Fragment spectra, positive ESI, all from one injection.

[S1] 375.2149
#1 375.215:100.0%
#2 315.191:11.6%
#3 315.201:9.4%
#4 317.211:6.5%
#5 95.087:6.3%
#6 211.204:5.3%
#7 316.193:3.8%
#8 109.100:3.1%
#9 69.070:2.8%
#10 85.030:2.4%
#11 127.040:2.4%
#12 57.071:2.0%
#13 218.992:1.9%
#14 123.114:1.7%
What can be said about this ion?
Best ion formula, uncertain: C20H32NaO5+. This scan alone may not settle the call. tR 9.3 min.

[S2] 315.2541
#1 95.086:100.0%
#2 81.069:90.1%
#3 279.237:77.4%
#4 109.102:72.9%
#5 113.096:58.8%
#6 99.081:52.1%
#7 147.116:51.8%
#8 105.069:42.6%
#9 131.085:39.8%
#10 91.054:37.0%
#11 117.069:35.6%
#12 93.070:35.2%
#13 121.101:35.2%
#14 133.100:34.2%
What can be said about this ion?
Best ion formula, uncertain: C18H35O4+. This scan alone may not settle the call. Estimated probability 0.81. tR 8.9 min.
Fragment ions: 81.069 = C6H9+ | 91.054 = C7H7+ | 93.070 = C7H9+ | 95.086 = C7H11+ | 99.081 = C6H11O+ | 105.069 = C8H9+ | 109.102 = C8H13+ | 113.096 = C7H13O+ | 121.101 = C9H13+ | 131.085 = C10H11+

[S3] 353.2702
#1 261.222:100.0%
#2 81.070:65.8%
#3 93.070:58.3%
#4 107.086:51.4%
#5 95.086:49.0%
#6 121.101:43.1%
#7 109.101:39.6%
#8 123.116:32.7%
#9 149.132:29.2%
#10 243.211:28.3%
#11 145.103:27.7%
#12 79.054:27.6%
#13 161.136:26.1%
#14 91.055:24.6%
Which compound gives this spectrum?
Tentatively the lipid MG 18:3 (C21H36O4, [M+H]+). Estimated probability 0.56. tR 8.9 min.
Fragment ions: 79.054 = C6H7+ | 81.070 = C6H9+ | 91.055 = C7H7+ | 93.070 = C7H9+ | 95.086 = C7H11+ | 107.086 = C8H11+ | 109.101 = C8H13+ | 121.101 = C9H13+ | 149.132 = C11H17+ | 243.211 = C18H27+ | 261.222 = C18H29O+

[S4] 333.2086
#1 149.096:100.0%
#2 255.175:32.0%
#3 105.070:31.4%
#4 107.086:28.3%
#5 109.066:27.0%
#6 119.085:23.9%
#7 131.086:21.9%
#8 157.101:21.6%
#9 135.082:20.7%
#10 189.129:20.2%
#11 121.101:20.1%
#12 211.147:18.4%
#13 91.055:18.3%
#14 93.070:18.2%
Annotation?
Fragments with one fitting formula: 157.101 C12H13+, 131.086 C10H11+, 121.101 C9H13+, 107.086 C8H11+, 105.070 C8H9+, 93.070 C7H9+, 91.055 C7H7+. tR 8.8 min.

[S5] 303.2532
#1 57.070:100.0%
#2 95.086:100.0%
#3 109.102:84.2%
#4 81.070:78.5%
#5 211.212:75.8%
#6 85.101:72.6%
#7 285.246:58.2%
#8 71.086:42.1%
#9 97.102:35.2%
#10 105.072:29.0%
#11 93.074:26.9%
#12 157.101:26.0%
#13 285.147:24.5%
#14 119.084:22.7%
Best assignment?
Ion C17H35O4+, likely [M+H]+ of C17H34O4; structure open. Likely class: Glycerolipids. Estimated probability 0.95. tR 8.8 min.
Fragment ions: 57.070 = C4H9+ | 71.086 = C5H11+ | 81.070 = C6H9+ | 85.101 = C6H13+ | 95.086 = C7H11+ | 109.102 = C8H13+

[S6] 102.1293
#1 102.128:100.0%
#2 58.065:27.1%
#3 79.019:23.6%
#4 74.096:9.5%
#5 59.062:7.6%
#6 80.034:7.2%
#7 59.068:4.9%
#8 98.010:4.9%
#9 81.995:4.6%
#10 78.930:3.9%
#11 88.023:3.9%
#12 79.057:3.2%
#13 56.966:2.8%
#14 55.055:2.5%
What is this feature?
Fragments with one fitting formula: 74.096 C4H12N+, 58.065 C3H8N+. tR 9.2 min.

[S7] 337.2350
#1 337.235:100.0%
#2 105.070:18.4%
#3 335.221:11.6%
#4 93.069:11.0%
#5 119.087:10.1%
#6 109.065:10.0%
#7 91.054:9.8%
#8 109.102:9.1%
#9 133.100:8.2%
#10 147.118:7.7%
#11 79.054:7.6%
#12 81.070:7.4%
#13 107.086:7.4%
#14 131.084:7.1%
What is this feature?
Best ion formula, uncertain: C18H34NaO4+. Estimated probability 0.57. tR 8.9 min.
Fragment ions: 79.054 = C6H7+ | 81.070 = C6H9+ | 91.054 = C7H7+ | 93.069 = C7H9+ | 105.070 = C8H9+ | 107.086 = C8H11+ | 109.065 = C7H9O+ | 109.102 = C8H13+ | 147.118 = C11H15+ | 337.235 = precursor

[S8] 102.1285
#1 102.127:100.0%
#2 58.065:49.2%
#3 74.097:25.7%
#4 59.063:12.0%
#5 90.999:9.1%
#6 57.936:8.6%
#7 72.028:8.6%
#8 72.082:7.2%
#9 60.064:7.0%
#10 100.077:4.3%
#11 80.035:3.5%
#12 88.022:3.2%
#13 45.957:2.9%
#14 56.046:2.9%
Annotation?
Precursor loses C2H4 to 74.097. Fragments with one fitting formula: 58.065 C3H8N+. tR 9.2 min.

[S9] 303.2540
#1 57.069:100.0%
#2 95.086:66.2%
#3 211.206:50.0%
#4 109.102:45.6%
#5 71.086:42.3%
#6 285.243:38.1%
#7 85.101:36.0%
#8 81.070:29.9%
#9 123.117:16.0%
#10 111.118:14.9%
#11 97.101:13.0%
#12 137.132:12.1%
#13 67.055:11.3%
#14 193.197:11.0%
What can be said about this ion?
Ion C17H35O4+, likely [M+H]+ of C17H34O4; structure open. Likely class: Glycerolipids. Estimated probability 0.96. tR 9.2 min.
Fragment ions: 57.069 = C4H9+ | 67.055 = C5H7+ | 71.086 = C5H11+ | 81.070 = C6H9+ | 85.101 = C6H13+ | 95.086 = C7H11+ | 97.101 = C7H13+ | 109.102 = C8H13+ | 123.117 = C9H15+ | 137.132 = C10H17+ | 211.206 = C14H27O+ | 285.243 = C17H33O3+

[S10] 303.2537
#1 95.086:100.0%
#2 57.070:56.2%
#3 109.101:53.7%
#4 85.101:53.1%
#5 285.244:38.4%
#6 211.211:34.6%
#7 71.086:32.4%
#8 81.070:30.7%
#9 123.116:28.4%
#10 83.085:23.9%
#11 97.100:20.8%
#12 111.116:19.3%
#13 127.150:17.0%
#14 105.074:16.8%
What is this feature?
Ion C17H35O4+, likely [M+H]+ of C17H34O4; structure open. Likely class: Glycerolipids. Estimated probability 0.94. tR 8.8 min.
Fragment ions: 57.070 = C4H9+ | 71.086 = C5H11+ | 81.070 = C6H9+ | 83.085 = C6H11+ | 85.101 = C6H13+ | 95.086 = C7H11+ | 109.101 = C8H13+ | 111.116 = C8H15+ | 123.116 = C9H15+

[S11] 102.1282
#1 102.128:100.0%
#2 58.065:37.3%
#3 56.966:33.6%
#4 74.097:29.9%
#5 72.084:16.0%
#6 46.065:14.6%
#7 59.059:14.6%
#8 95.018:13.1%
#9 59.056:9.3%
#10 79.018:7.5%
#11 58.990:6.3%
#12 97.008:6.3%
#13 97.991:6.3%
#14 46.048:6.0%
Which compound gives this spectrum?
[M+H]+ of C6H15N; best candidate, uncertain: Triethylamine, CCN(CC)CC. tR 9.0 min.

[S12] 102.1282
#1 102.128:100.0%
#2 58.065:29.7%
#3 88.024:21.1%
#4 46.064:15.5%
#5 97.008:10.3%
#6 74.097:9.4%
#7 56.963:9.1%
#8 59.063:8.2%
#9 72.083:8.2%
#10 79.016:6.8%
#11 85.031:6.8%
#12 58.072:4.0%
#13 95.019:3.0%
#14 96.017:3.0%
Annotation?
[M+H]+ of C6H15N; best candidate, uncertain: Triethylamine, CCN(CC)CC. tR 9.0 min.

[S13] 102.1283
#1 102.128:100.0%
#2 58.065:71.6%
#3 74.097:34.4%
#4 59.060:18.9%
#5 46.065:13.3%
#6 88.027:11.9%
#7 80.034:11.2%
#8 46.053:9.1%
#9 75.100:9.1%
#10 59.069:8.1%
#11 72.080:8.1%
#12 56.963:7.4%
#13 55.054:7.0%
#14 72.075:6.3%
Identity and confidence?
Precursor loses C2H4 to 74.097, C4H8 to 46.065. Fragments with one fitting formula: 58.065 C3H8N+, 46.065 C2H8N+. tR 9.3 min.

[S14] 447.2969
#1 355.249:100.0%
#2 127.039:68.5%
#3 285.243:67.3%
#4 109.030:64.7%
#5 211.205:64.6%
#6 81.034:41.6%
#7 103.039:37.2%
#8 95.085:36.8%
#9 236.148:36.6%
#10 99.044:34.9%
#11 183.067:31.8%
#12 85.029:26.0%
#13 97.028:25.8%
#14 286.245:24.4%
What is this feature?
Best ion formula, uncertain: C23H43O8+. Estimated probability 0.51. tR 9.2 min.
Fragment ions: 81.034 = C5H5O+ | 85.029 = C4H5O2+ | 95.085 = C7H11+ | 97.028 = C5H5O2+ | 99.044 = C5H7O2+ | 103.039 = C4H7O3+ | 127.039 = C6H7O3+ | 211.205 = C14H27O+ | 285.243 = C17H33O3+ | 355.249 = C20H35O5+

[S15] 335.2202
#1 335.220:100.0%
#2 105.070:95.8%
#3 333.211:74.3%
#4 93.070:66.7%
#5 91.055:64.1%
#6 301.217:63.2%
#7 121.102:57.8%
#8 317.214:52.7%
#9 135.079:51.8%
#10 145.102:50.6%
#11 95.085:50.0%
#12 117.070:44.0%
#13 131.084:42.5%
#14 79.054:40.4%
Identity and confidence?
Best ion formula, uncertain: C20H31O4+. This scan alone may not settle the call. tR 8.8 min.

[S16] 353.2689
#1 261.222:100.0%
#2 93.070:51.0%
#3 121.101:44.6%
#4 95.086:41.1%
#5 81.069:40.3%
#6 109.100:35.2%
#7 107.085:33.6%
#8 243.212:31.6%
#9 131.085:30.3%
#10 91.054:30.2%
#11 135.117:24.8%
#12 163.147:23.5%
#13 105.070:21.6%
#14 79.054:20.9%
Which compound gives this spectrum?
Tentatively the lipid MG 18:3 (C21H36O4, [M+H]+). Estimated probability 0.56. tR 8.9 min.
Fragment ions: 79.054 = C6H7+ | 81.069 = C6H9+ | 91.054 = C7H7+ | 93.070 = C7H9+ | 95.086 = C7H11+ | 105.070 = C8H9+ | 107.085 = C8H11+ | 109.100 = C8H13+ | 121.101 = C9H13+ | 131.085 = C10H11+ | 135.117 = C10H15+ | 243.212 = C18H27+ | 261.222 = C18H29O+

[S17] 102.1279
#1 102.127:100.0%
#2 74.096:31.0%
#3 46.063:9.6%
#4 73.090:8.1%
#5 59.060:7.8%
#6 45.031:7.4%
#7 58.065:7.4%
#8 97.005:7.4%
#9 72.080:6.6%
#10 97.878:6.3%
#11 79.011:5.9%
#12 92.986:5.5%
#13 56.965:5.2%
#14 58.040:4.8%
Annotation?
Ion C6H16N+, likely [M+H]+ of C6H15N; structure open. tR 8.8 min.

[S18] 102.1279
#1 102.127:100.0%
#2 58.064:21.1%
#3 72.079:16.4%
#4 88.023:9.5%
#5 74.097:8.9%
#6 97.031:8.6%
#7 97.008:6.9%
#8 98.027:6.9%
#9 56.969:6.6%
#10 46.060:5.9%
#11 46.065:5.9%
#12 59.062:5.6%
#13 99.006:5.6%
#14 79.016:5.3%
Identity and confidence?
Ion C6H16N+, likely [M+H]+ of C6H15N; structure open. tR 8.8 min.

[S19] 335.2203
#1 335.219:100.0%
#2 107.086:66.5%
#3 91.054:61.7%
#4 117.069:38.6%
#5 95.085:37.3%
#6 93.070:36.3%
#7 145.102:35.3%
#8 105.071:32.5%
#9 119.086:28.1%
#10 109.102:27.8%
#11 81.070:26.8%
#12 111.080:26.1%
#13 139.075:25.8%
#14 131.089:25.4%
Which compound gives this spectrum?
Fragments with one fitting formula: 145.102 C11H13+, 119.086 C9H11+, 111.080 C7H11O+, 107.086 C8H11+, 95.085 C7H11+, 93.070 C7H9+, 91.054 C7H7+, 81.070 C6H9+. tR 9.0 min.

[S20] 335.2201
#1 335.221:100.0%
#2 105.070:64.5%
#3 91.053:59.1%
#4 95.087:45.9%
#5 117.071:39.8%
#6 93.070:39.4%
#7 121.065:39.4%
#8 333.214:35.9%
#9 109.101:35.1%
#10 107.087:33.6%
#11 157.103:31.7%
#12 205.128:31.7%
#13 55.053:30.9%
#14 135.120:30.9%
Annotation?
Best ion formula, uncertain: C20H31O4+. This scan alone may not settle the call. tR 9.0 min.

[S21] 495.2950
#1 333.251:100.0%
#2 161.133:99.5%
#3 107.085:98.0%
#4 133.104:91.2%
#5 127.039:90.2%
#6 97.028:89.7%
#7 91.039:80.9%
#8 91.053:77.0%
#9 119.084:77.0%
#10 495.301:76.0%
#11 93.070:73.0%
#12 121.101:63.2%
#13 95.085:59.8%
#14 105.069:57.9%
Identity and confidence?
Fragments with one fitting formula: 161.133 C12H17+, 127.039 C6H7O3+, 107.085 C8H11+, 97.028 C5H5O2+, 95.085 C7H11+, 93.070 C7H9+, 91.039 C3H7O3+. tR 9.1 min.

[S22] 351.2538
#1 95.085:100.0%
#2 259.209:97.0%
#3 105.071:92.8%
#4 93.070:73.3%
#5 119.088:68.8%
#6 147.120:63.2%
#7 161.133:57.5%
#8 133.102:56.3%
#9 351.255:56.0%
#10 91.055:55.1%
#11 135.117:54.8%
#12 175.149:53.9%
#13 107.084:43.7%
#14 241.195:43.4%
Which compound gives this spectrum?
Ion C21H35O4+, likely [M+H]+ of C21H34O4; structure open. Estimated probability 0.76. tR 9.1 min.
Fragment ions: 91.055 = C7H7+ | 93.070 = C7H9+ | 95.085 = C7H11+ | 105.071 = C8H9+ | 133.102 = C10H13+ | 135.117 = C10H15+ | 161.133 = C12H17+ | 175.149 = C13H19+ | 241.195 = C18H25+ | 351.255 = precursor

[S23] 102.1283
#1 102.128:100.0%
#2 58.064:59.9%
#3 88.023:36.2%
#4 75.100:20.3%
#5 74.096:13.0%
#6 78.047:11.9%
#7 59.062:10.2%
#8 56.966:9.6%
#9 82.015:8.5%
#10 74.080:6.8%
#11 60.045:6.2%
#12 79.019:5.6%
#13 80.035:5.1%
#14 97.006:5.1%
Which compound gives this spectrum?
Precursor loses C2H4 to 74.096. Fragments with one fitting formula: 74.096 C4H12N+. tR 8.8 min.

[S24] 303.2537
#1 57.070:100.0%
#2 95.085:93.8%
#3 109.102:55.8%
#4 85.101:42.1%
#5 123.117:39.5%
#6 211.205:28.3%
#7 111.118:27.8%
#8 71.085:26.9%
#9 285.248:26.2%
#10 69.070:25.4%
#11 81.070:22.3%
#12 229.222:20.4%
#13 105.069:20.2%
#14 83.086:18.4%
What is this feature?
Ion C17H35O4+, likely [M+H]+ of C17H34O4; structure open. Likely class: Glycerolipids. Estimated probability 0.95. tR 9.2 min.
Fragment ions: 57.070 = C4H9+ | 69.070 = C5H9+ | 71.085 = C5H11+ | 81.070 = C6H9+ | 83.086 = C6H11+ | 85.101 = C6H13+ | 95.085 = C7H11+ | 109.102 = C8H13+ | 123.117 = C9H15+ | 211.205 = C14H27O+

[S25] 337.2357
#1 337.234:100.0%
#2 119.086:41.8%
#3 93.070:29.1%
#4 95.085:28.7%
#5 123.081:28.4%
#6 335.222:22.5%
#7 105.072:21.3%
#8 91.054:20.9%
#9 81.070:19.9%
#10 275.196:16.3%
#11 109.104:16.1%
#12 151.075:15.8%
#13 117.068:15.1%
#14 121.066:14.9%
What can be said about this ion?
Fragments with one fitting formula: 123.081 C8H11O+, 119.086 C9H11+, 93.070 C7H9+, 91.054 C7H7+, 81.070 C6H9+. tR 8.9 min.

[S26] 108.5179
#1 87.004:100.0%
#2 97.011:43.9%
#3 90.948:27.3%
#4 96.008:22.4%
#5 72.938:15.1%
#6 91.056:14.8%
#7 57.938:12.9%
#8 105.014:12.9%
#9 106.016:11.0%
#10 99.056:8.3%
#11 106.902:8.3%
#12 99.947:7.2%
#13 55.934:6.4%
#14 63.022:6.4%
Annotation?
Unknown. tR 9.0 min.

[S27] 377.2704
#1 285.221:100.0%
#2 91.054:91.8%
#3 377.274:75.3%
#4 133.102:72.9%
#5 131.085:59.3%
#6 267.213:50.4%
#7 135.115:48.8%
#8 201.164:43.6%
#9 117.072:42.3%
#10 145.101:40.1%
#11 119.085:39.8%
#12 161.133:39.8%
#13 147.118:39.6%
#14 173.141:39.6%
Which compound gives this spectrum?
Candidate ion formulas, none certain: C24H33N4+ 0.16. Fragments with one fitting formula: 161.133 C12H17+, 133.102 C10H13+, 119.085 C9H11+, 91.054 C7H7+. tR 9.0 min.

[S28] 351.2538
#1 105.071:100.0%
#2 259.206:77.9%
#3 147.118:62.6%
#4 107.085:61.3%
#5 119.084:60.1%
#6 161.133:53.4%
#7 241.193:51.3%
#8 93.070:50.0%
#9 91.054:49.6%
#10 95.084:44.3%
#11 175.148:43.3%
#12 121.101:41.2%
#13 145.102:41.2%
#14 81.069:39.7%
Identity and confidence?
Ion C21H35O4+, likely [M+H]+ of C21H34O4; structure open. Estimated probability 0.90. tR 9.1 min.
Fragment ions: 81.069 = C6H9+ | 91.054 = C7H7+ | 93.070 = C7H9+ | 105.071 = C8H9+ | 107.085 = C8H11+ | 121.101 = C9H13+ | 145.102 = C11H13+ | 147.118 = C11H15+ | 161.133 = C12H17+ | 175.148 = C13H19+ | 259.206 = C18H27O+

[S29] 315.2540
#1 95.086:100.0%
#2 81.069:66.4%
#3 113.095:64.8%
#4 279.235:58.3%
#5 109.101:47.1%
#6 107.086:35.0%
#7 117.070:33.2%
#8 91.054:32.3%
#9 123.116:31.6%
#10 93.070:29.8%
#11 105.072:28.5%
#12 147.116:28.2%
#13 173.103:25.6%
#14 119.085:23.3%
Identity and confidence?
Best ion formula, uncertain: C18H35O4+. Estimated probability 0.79. tR 8.8 min.
Fragment ions: 81.069 = C6H9+ | 91.054 = C7H7+ | 93.070 = C7H9+ | 95.086 = C7H11+ | 107.086 = C8H11+ | 109.101 = C8H13+ | 113.095 = C7H13O+ | 117.070 = C9H9+ | 119.085 = C9H11+ | 123.116 = C9H15+ | 147.116 = C11H15+

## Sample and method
Organism: Dictyotales
Instrument: UHPLC-ESI-MS qTof
Study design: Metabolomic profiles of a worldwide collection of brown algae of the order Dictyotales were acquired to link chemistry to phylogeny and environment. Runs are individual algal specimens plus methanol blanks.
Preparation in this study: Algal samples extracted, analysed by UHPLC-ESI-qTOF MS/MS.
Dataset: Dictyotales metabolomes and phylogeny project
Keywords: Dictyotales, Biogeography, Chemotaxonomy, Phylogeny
